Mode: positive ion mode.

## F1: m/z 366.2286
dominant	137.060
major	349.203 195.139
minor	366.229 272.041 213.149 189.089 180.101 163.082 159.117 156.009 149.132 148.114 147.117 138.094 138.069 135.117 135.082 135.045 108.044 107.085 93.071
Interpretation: Best ion formula, uncertain: C20H32NO5+. A better scan would help confirm this. Retention 4.9 min.

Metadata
The study covers: Homo sapiens, Rattus norvegicus
Acquired on: maXis
Preparation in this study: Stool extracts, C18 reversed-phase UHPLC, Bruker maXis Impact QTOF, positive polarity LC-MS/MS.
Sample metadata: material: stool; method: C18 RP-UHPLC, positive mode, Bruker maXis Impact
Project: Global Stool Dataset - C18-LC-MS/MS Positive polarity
